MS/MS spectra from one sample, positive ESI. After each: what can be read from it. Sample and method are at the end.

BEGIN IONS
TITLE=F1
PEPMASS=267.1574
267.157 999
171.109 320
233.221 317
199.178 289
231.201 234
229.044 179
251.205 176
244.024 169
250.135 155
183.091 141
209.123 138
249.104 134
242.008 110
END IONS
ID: The ion is C15H23O4+. This scan alone may not settle the call. Much of the strong signal is not assigned to this ion. Retention 1.2 min.

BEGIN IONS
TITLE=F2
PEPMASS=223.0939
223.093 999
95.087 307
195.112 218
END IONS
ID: Tentative composition C10H16NaO4+. This scan alone may not settle the call. Retention 1.3 min.

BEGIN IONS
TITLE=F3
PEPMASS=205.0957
188.071 999 C11H10NO2+
189.076 472
205.094 163
124.997 71
132.074 70
118.060 64
120.080 51 C8H10N+
159.090 51 C10H11N2+ tryptophan immonium
177.120 39
171.078 13
END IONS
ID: [M+H]+ of C11H12N2O2, probably Tryptophan, NC(Cc1c[nH]c2ccccc12)C(=O)O. This scan alone may not settle the call. Retention 1.4 min.
Structure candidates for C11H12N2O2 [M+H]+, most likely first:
- Tryptophan, NC(Cc1c[nH]c2ccccc12)C(=O)O, p=0.71
- not listed, p=0.29

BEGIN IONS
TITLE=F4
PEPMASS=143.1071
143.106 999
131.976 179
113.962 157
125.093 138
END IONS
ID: Likely formula C8H14O2 ([M+H]+, ion C8H15O2+). Retention 1.4 min.

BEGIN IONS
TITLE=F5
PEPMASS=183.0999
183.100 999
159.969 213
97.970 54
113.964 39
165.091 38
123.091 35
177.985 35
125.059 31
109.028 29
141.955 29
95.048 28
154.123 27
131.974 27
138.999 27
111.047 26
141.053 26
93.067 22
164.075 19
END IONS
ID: Tentative composition C10H15O3+. This scan alone may not settle the call. Retention 1.4 min.

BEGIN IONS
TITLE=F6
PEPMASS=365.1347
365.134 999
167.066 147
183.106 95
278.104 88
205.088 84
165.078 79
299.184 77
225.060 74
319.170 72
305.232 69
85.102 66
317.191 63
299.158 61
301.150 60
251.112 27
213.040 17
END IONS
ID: Tentative composition C20H22NaO5+. This ion alone may not settle the call. Retention 1.5 min.

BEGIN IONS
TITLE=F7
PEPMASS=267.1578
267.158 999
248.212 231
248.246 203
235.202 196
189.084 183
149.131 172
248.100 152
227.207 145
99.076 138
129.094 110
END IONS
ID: Tentative composition C15H23O4+. This scan alone may not settle the call. Retention 1.7 min.

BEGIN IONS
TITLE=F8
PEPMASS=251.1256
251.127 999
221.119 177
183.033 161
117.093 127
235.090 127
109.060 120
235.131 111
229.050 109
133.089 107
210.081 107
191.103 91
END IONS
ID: Tentative composition C12H20NaO4+. This scan alone may not settle the call. Retention 1.7 min.

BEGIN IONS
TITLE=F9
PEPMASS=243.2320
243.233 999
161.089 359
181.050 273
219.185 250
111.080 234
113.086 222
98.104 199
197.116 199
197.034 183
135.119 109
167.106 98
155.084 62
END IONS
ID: Tentative composition C15H31O2+. This scan alone may not settle the call. Retention 1.7 min.

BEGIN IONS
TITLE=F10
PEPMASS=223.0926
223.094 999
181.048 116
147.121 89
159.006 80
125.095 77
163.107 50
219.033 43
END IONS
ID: Tentative composition C10H16NaO4+. This scan alone may not settle the call. Retention 1.8 min.

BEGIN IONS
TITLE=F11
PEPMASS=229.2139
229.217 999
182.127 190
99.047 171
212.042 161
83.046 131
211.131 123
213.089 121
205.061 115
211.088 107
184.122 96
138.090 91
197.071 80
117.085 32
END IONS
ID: Tentative composition C14H29O2+. This scan alone may not settle the call. Retention 1.9 min.

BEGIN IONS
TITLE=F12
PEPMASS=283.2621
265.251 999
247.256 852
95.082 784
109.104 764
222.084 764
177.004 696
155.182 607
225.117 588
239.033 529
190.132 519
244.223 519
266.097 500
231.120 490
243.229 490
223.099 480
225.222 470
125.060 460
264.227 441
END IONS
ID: Likely formula C18H34O2 ([M+H]+, ion C18H35O2+). Much of the strong signal is not assigned to this ion. Retention 1.9 min.

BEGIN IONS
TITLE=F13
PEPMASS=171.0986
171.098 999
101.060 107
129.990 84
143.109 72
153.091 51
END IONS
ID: Tentative composition C7H16NaO3+. This scan alone may not settle the call. Retention 1.9 min.

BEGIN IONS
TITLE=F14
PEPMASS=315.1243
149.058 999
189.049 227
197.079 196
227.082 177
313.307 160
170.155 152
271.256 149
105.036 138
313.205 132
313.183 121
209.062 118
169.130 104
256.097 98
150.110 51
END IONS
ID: Tentative composition C18H19O5+. This scan alone may not settle the call. Much of the strong signal is not assigned to this ion. Retention 1.9 min.

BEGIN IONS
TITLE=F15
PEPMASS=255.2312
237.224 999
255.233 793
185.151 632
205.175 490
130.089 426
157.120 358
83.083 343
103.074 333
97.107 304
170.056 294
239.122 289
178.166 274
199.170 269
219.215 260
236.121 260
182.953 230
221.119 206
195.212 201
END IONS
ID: The ion is C16H31O2+. Much of the strong signal is not assigned to this ion. Retention 2.0 min.

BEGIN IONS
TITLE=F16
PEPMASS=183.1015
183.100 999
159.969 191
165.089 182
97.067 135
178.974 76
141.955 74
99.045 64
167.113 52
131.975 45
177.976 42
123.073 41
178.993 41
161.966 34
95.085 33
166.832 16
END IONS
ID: Likely formula C10H14O3 ([M+H]+, ion C10H15O3+). Retention 2.0 min.

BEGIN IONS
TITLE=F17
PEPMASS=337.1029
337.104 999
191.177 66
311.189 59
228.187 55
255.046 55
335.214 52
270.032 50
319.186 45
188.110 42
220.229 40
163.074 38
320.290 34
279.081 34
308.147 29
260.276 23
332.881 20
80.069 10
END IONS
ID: Tentative composition C18H18NaO5+. This ion alone may not settle the call. Retention 2.0 min.

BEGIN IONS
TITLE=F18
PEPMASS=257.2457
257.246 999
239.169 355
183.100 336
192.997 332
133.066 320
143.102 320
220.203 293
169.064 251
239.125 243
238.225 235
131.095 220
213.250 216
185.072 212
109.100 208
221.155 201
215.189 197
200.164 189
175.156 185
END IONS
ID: Tentative composition C16H33O2+. This scan alone may not settle the call. Much of the strong signal is not assigned to this ion. Retention 2.1 min.

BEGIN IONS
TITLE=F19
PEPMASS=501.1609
285.077 999
137.054 970
283.154 900 C15H23O5+
357.120 816 C16H21O9+
412.738 802
267.125 774
230.989 675
224.102 605
369.007 591
337.112 535
347.004 535
289.138 520 C15H22NaO4+
323.133 493
283.119 464 C14H19O6+
282.145 450
300.182 450
245.045 323 C13H9O5+
455.799 267
END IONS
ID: Tentative composition C20H30NaO13+. This scan alone may not settle the call. Retention 2.1 min.

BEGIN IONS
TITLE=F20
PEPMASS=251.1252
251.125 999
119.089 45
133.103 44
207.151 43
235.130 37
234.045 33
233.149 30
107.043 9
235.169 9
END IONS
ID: Tentative composition C12H20NaO4+. This scan alone may not settle the call. Retention 2.1 min.

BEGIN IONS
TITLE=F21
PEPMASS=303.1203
137.060 999 C8H9O2+
138.062 158
213.094 103
274.115 64
181.065 63 C13H9O+
259.070 63
273.101 62
83.050 58 C5H7O+
107.070 57 C4H11O3+
165.055 57 C9H9O3+
218.089 55
225.149 52
149.052 52
267.205 52
94.039 50
283.167 49
197.062 47
198.087 47
END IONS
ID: Likely formula C17H18O5 ([M+H]+, ion C17H19O5+). This scan alone may not settle the call. Retention 2.1 min.

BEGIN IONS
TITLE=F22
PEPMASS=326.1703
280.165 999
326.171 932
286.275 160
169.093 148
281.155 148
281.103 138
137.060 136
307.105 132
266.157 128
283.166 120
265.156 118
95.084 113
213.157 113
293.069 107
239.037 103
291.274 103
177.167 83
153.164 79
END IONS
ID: Tentative composition C15H24N3O5+. This scan alone may not settle the call. Retention 2.1 min.

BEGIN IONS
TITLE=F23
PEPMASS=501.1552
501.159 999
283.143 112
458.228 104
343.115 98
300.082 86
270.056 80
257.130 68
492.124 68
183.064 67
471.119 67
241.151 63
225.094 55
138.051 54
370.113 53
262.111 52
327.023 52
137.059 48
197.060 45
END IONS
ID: Tentative composition C20H30NaO13+. This scan alone may not settle the call. Retention 2.1 min.

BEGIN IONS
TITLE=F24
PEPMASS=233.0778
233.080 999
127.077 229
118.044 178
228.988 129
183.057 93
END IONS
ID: Tentative composition C11H14NaO4+. This scan alone may not settle the call. Retention 2.2 min.

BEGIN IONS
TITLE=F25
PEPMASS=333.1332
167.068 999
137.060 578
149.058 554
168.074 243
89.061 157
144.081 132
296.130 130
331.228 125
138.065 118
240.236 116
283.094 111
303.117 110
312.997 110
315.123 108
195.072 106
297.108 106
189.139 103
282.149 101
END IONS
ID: The ion is C18H21O6+. Much of the strong signal is not assigned to this ion. Retention 2.3 min.

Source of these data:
Sample origin: Homo sapiens
Instrument: maXis
Preparation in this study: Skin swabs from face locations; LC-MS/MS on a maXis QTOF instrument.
Sample metadata: material: facial skin swab; time: day 1, 24 hours after first use; treatment: Colgate facial cleanser
Study: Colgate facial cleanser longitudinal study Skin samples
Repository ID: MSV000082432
